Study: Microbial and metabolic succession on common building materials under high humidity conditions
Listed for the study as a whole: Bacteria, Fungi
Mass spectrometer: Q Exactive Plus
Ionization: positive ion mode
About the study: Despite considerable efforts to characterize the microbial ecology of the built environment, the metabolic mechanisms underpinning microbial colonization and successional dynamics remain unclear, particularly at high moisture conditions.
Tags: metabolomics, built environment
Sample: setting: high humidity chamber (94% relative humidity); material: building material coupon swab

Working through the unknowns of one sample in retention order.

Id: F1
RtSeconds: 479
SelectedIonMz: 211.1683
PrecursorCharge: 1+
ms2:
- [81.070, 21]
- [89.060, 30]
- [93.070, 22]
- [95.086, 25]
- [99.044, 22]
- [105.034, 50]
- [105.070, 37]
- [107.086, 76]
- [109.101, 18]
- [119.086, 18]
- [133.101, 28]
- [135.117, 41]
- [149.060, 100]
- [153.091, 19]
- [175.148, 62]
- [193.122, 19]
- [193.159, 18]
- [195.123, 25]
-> Likely formula C13H22O2 ([M+H]+, ion C13H23O2+). Estimated probability 0.89.
Fragment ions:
  81.070 C6H9+
  93.070 C7H9+
  95.086 C7H11+
  99.044 C5H7O2+
  105.070 C8H9+
  107.086 C8H11+
  109.101 C8H13+
  133.101 C10H13+ loss of C3H10O2
  135.117 C10H15+ loss of C3H8O2
  153.091 C9H13O2+ loss of C4H10
  175.148 C13H19+ loss of 2 H2O
  193.159 C13H21O+ loss of H2O

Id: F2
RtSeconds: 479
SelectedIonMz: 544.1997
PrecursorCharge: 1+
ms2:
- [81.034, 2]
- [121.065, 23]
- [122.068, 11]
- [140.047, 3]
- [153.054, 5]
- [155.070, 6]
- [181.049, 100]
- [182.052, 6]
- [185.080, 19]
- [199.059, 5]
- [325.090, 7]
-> [M+NH4]+ of C24H30O13; a weak lead is COc1cc(C(=O)OCC2OC(Oc3cc(OC)c(OC)c(OC)c3)C(O)C(O)C2O)cc(OC)c1O or something close to it. Likely class: Tannins. Estimated probability 0.53.
Fragment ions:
  121.065 C8H9O+
  153.054 C8H9O3+
  155.070 C8H11O3+
  181.049 C9H9O4+
  185.080 C9H13O4+
  199.059 C9H11O5+
  325.090 C15H17O8+
Possible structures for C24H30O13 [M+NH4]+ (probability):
  COc1cc(C(=O)OCC2OC(Oc3cc(OC)c(OC)c(OC)c3)C(O)C(O)C2O)cc(OC)c1O: 0.38
  something else: 0.62

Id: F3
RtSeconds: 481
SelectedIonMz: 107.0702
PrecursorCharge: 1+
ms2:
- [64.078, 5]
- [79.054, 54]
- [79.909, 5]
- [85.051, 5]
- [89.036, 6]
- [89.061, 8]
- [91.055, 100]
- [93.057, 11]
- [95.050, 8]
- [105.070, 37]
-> Ion formula C4H11O3+; adduct and structure open. A better scan would help confirm this. Some main peaks are unassigned, so the spectrum may be mixed.

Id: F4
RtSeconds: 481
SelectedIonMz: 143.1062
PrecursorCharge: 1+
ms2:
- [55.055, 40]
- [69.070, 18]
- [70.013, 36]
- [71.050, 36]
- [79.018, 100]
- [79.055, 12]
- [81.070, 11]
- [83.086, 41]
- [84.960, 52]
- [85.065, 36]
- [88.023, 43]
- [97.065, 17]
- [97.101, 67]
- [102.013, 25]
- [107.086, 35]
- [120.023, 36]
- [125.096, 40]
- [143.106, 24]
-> Likely formula C8H14O2 ([M+H]+, ion C8H15O2+). Estimated probability 0.84.
Fragment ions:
  55.055 C4H7+ loss of C4H8O2
  69.070 C5H9+ loss of C3H6O2
  71.050 C4H7O+ loss of C4H8O
  79.055 C6H7+ loss of C2H8O2
  81.070 C6H9+ loss of C2H6O2
  83.086 C6H11+ loss of C2H4O2
  85.065 C5H9O+ loss of C3H6O
  97.065 C6H9O+ loss of C2H6O
  97.101 C7H13+ loss of CH2O2
  107.086 C8H11+ loss of 2 H2O
  125.096 C8H13O+ loss of H2O
  143.106 C8H15O2+ precursor

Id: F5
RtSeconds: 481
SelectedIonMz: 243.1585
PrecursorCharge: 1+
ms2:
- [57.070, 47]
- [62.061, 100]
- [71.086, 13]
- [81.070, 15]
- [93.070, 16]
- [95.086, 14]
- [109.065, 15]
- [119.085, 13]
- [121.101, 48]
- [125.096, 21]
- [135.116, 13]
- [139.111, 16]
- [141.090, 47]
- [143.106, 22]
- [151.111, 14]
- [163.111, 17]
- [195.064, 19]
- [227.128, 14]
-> Ion formula probably C13H23O4+. Estimated probability 0.57.
Fragment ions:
  57.070 C4H9+
  71.086 C5H11+
  81.070 C6H9+
  93.070 C7H9+
  95.086 C7H11+
  109.065 C7H9O+
  119.085 C9H11+
  121.101 C9H13+
  125.096 C8H13O+
  135.116 C10H15+
  139.111 C9H15O+
  141.090 C8H13O2+
  143.106 C8H15O2+
  151.111 C10H15O+ loss of C3H8O3
  163.111 C11H15O+ loss of C2H8O3
  227.128 C12H19O4+ loss of CH4
Possible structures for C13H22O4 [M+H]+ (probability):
  dimethyl 2-octylidenepropanedioate, CCCCCCCC=C(C(=O)OC)C(=O)OC: 0.09
  2-(6-oxooxan-2-yl)propan-2-yl 2-methylbutanoate, CCC(C)C(=O)OC(C)(C)C1CCCC(=O)O1: 0.04
  something else: 0.87

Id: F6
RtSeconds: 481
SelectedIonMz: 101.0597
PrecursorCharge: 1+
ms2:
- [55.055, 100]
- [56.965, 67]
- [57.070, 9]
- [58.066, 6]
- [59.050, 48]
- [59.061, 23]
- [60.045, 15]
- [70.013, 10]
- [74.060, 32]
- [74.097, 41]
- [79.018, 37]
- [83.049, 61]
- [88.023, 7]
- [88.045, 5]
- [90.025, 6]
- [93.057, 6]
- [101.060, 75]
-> Ion formula C5H9O2+; adduct and structure open. A better scan would help confirm this.

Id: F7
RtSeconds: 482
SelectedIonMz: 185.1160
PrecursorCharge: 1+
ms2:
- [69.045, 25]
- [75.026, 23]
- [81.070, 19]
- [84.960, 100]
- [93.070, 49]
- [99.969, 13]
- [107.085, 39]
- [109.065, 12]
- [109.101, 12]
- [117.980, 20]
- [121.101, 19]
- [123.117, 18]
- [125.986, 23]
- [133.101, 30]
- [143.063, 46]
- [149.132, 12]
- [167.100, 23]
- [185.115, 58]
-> Mass differences fit CH2O2 + H2O to 121.101. Low-mass fragments fit 133.101 C10H13+, 123.117 C9H15+, 121.101 C9H13+, 109.101 C8H13+, 109.065 C7H9O+, 107.085 C8H11+, 93.070 C7H9+, 81.070 C6H9+.

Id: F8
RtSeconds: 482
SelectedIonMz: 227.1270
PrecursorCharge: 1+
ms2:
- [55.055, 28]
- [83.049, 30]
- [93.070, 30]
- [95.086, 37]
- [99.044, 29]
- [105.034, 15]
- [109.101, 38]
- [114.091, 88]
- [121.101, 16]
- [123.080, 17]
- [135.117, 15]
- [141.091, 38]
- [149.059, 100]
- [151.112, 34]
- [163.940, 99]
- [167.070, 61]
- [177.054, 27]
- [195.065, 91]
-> Likely formula C12H18O4 ([M+H]+, ion C12H19O4+). Estimated probability 0.74.
Fragment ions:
  55.055 C4H7+
  83.049 C5H7O+
  93.070 C7H9+
  95.086 C7H11+
  99.044 C5H7O2+
  105.034 C7H5O+
  109.101 C8H13+
  121.101 C9H13+
  123.080 C8H11O+
  135.117 C10H15+ loss of C2H4O4
  141.091 C8H13O2+ loss of C4H6O2
  149.059 C9H9O2+ loss of C3H10O2
  151.112 C10H15O+ loss of C2H4O3
  167.070 C9H11O3+ loss of C3H8O

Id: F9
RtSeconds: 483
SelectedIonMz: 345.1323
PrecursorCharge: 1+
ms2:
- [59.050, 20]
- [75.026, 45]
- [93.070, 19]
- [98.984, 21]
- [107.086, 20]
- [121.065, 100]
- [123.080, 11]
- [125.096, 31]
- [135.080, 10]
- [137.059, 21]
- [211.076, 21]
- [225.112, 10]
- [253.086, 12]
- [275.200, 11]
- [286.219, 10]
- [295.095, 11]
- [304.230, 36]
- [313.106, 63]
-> Likely formula C19H20O6 ([M+H]+, ion C19H21O6+). Estimated probability 0.80.
Fragment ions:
  59.050 C3H7O+
  93.070 C7H9+
  107.086 C8H11+
  121.065 C8H9O+
  123.080 C8H11O+
  125.096 C8H13O+
  135.080 C9H11O+
  137.059 C8H9O2+
  211.076 C14H11O2+
  225.112 C12H17O4+
  253.086 C16H13O3+ loss of C3H8O3
  295.095 C18H15O4+ loss of CH6O2
  313.106 C18H17O5+ loss of CH4O

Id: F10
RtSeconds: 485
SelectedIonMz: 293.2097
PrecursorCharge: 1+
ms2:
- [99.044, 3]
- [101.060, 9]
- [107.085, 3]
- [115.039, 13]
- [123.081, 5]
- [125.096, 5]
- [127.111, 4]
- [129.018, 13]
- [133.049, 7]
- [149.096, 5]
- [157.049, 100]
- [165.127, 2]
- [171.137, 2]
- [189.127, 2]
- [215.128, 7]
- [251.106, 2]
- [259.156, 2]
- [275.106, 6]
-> Ion formula C18H29O3+; adduct and structure open. Another ion of the same compound would help confirm this. Some main peaks are unassigned, so the spectrum may be mixed.

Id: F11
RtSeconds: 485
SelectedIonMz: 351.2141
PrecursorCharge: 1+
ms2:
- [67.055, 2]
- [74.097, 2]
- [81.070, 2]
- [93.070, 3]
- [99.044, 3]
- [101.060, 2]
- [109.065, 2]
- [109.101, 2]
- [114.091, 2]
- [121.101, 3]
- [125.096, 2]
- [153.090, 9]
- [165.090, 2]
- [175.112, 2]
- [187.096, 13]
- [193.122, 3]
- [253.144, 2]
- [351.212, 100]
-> Low-mass fragments fit 125.096 C8H13O+, 121.101 C9H13+, 114.091 C6H12NO+, 109.101 C8H13+, 109.065 C7H9O+, 101.060 C5H9O2+, 99.044 C5H7O2+, 93.070 C7H9+, 81.070 C6H9+, 74.097 C4H12N+, 67.055 C5H7+.

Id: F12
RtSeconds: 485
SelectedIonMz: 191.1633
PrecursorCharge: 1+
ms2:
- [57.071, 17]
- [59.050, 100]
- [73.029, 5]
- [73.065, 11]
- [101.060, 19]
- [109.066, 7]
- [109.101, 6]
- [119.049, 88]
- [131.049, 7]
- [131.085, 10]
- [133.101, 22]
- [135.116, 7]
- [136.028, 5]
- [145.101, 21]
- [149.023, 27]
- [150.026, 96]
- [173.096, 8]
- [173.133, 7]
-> Ion formula probably C10H23O3+. Some main peaks are unassigned, so the spectrum may be mixed.

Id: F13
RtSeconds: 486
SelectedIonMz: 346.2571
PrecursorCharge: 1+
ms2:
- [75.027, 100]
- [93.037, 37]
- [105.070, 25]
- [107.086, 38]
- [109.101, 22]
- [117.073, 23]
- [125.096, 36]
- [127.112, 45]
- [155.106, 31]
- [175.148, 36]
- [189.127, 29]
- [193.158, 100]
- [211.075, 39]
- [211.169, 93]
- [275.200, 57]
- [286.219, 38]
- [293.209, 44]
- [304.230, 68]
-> Low-mass fragments fit 109.101 C8H13+, 107.086 C8H11+, 105.070 C8H9+.

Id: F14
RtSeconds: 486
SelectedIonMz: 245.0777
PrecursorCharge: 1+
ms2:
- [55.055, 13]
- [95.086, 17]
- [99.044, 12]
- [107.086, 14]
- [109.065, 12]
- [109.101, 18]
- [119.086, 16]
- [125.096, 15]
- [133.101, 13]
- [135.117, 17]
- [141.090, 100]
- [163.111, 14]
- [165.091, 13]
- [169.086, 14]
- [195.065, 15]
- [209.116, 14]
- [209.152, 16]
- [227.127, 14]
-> Ion formula probably C12H14NaO4+. Estimated probability 0.86.
Fragment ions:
  55.055 C4H7+
  95.086 C7H11+
  99.044 C5H7O2+
  107.086 C8H11+
  109.065 C7H9O+
  109.101 C8H13+
  119.086 C9H11+
  125.096 C8H13O+
  133.101 C10H13+
  141.090 C8H13O2+
  165.091 C10H13O2+ loss of C2HNaO2
  169.086 C9H13O3+ loss of C3HNaO
  195.065 C10H11O4+ loss of C2H3Na
Possible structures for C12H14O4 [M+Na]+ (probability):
  dimecrotic acid, COc1ccc(C(C)=CC(=O)O)c(OC)c1: 0.21
  something else: 0.79

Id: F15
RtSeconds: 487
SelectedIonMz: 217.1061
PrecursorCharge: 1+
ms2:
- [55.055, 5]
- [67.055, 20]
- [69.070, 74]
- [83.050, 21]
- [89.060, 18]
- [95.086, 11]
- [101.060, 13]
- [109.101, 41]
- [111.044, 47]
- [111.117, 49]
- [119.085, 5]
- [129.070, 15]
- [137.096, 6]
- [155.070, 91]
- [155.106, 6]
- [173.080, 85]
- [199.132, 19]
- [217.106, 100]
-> Likely formula C10H16O5 ([M+H]+, ion C10H17O5+). Estimated probability 0.85.
Fragment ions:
  55.055 C4H7+
  67.055 C5H7+
  69.070 C5H9+
  83.050 C5H7O+
  89.060 C4H9O2+
  95.086 C7H11+
  101.060 C5H9O2+
  109.101 C8H13+
  111.044 C6H7O2+
  111.117 C8H15+
  119.085 C9H11+ loss of CH6O5
  137.096 C9H13O+ loss of CH4O4
  155.070 C8H11O3+ loss of C2H6O2
  155.106 C9H15O2+ loss of CH2O3
  173.080 C8H13O4+ loss of C2H4O
  217.106 C10H17O5+ precursor
Possible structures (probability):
  Lactone G (AA-DEG), O=C1CCCCC(=O)OCCOCCO1 as [M+H]+: 0.30
  bis(2-hydroxyethyl) hexanedioate, O=C(CCCCC(=O)OCCO)OCCO as [M+H-H2O]+: 0.10
  6-[2-(2-hydroxyethoxy)ethoxy]-6-oxohexanoic acid, O=C(O)CCCCC(=O)OCCOCCO as [M+H-H2O]+: 0.03
  something else: 0.57

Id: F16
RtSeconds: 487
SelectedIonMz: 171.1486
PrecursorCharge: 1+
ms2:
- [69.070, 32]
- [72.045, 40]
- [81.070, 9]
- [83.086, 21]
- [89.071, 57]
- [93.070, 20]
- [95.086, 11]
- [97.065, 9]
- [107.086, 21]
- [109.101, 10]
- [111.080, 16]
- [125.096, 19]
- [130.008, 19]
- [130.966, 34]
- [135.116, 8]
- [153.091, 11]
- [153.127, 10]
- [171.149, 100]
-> [M+H]+ of C9H18N2O; a weak lead is 3-Cyclohexyl-1,1-dimethylurea, CN(C)C(=O)NC1CCCCC1 or something close to it. Estimated probability 0.53.
Fragment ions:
  69.070 C5H9+
  72.045 C3H6NO+ loss of C6H13N
  81.070 C6H9+ loss of C3H10N2O
  83.086 C6H11+ loss of C3H8N2O
  89.071 C3H9N2O+ loss of C6H10
  93.070 C7H9+ loss of C2H10N2O
  95.086 C7H11+ loss of C2H8N2O
  97.065 C6H9O+ loss of C3H10N2
  107.086 C8H11+ loss of CH8N2O
  109.101 C8H13+ loss of CH6N2O
  111.080 C7H11O+ loss of C2H8N2
  125.096 C8H13O+ loss of CH6N2
  171.149 C9H19N2O+ precursor
Possible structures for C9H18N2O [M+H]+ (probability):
  3-Cyclohexyl-1,1-dimethylurea, CN(C)C(=O)NC1CCCCC1: 0.40
  something else: 0.60

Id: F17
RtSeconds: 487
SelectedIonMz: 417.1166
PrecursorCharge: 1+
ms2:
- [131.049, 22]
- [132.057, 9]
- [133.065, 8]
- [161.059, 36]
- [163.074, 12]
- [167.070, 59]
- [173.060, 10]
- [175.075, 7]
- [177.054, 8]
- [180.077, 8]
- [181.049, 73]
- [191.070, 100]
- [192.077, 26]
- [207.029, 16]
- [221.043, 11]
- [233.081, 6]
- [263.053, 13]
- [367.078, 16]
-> [M+H]+ of C21H20O9; a weak lead is Cleomiscosin C, COc1cc(C2Oc3c(OC)cc4ccc(=O)oc4c3OC2CO)cc(OC)c1O or something close to it. Estimated probability 0.52.
Fragment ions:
  131.049 C9H7O+
  133.065 C9H9O+
  161.059 C10H9O2+
  163.074 C10H11O2+
  167.070 C9H11O3+
  173.060 C11H9O2+
  175.075 C11H11O2+
  177.054 C10H9O3+
  181.049 C9H9O4+
  191.070 C11H11O3+
  192.077 C11H12O3+•
  207.029 C10H7O5+
  221.043 C11H9O5+
  233.081 C13H13O4+
Possible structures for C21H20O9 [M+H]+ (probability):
  Cleomiscosin C, COc1cc(C2Oc3c(OC)cc4ccc(=O)oc4c3OC2CO)cc(OC)c1O: 0.16
  Aleuritin, COc1cc(C2Oc3c(OC)cc4oc(=O)ccc4c3OC2CO)cc(OC)c1O: 0.04
  Clemiscosin D, COc1cc(C2Oc3c(c(OC)cc4ccc(=O)oc34)OC2CO)cc(OC)c1O: 0.04
  something else: 0.76

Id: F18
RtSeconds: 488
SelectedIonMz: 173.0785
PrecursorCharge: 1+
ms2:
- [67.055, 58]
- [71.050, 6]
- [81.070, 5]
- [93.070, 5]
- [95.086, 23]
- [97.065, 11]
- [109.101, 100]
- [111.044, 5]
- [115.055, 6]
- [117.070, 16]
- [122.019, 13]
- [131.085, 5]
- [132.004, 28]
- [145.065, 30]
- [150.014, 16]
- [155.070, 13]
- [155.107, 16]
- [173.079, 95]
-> Ion formula probably C6H14NaO4+.

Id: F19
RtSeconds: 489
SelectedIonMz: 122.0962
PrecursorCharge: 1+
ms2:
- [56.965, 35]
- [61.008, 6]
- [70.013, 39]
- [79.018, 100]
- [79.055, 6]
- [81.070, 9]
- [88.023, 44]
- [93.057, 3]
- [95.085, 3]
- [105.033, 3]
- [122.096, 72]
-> Ion formula C8H12N+; adduct and structure open. A better scan would help confirm this. Some main peaks are unassigned, so the spectrum may be mixed.

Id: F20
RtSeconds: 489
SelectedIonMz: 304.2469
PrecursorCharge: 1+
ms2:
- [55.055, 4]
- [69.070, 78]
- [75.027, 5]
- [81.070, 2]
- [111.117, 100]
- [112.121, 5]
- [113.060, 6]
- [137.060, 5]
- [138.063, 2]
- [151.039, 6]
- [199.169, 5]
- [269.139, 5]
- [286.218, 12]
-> Likely 2,2,4-Trimethyl-1,3-pentadienol diisobutyrate, CC(C)C(=O)OCC(C)(C)C(OC(=O)C(C)C)C(C)C (C16H30O4, [M+NH4]+). Likely class: Carboxylic acids and derivatives. Estimated probability 0.87.
Fragment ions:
  69.070 C5H9+
  111.117 C8H15+
  113.060 C6H9O2+
  137.060 C8H9O2+
  199.169 C12H23O2+
Possible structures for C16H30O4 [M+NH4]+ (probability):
  2,2,4-Trimethyl-1,3-pentadienol diisobutyrate, CC(C)C(=O)OCC(C)(C)C(OC(=O)C(C)C)C(C)C: 0.87
  something else: 0.13

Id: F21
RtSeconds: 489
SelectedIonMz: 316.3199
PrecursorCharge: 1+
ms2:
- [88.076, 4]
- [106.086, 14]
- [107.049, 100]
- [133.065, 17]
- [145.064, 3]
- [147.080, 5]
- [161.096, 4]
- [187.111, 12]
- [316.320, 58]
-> Ion formula C19H42NO2+; adduct and structure open.

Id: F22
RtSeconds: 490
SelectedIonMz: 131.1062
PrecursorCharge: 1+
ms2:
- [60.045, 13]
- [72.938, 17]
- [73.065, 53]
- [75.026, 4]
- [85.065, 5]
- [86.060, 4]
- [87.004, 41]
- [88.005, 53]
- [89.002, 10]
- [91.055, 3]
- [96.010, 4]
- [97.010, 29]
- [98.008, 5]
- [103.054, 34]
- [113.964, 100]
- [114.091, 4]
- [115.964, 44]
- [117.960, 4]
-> Likely formula C7H14O2 ([M+H]+, ion C7H15O2+). Some main peaks are unassigned, so the spectrum may be mixed.

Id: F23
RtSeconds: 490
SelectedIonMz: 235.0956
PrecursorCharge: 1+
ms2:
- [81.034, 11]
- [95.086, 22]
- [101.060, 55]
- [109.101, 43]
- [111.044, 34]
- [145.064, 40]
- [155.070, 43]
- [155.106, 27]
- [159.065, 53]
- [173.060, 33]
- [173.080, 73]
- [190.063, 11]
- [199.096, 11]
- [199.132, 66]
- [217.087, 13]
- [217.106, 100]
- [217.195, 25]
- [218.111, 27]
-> Likely formula C13H14O4 ([M+H]+, ion C13H15O4+).

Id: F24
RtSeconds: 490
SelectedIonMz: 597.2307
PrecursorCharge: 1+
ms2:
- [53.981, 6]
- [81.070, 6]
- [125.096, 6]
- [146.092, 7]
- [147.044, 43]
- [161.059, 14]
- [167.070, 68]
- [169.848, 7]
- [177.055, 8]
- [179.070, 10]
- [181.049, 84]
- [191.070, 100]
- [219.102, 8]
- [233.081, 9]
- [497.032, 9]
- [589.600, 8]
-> Likely formula C32H36O11 ([M+H]+, ion C32H37O11+). Likely class: Furanoid lignans. Estimated probability 0.75.
Fragment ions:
  81.070 C6H9+
  125.096 C8H13O+
  147.044 C9H7O2+
  161.059 C10H9O2+
  167.070 C9H11O3+
  177.055 C10H9O3+
  179.070 C10H11O3+
  181.049 C9H9O4+
  191.070 C11H11O3+
  219.102 C13H15O3+
  233.081 C13H13O4+

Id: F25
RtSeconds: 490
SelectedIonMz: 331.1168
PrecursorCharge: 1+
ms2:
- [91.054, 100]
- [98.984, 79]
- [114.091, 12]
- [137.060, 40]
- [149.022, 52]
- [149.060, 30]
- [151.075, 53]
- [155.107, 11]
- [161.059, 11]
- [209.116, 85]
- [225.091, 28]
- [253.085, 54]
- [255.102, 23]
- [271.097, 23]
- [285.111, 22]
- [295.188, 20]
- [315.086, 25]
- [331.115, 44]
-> Likely formula C18H18O6 ([M+H]+, ion C18H19O6+). Estimated probability 0.79.
Fragment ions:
  91.054 C7H7+
  137.060 C8H9O2+
  149.022 C8H5O3+
  149.060 C9H9O2+
  151.075 C9H11O2+
  161.059 C10H9O2+
  225.091 C15H13O2+
  253.085 C16H13O3+ loss of C2H6O3
  255.102 C16H15O3+ loss of C2H4O3
  271.097 C16H15O4+ loss of C2H4O2
  285.111 C17H17O4+ loss of CH2O2
  315.086 C17H15O6+ loss of CH4
  331.115 C18H19O6+ precursor
Possible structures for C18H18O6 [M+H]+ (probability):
  3,4-bis(4-hydroxy-3-methoxyphenyl)oxolan-2-one, COc1cc(C2COC(=O)C2c2ccc(O)c(OC)c2)ccc1O: 0.11
  something else: 0.89
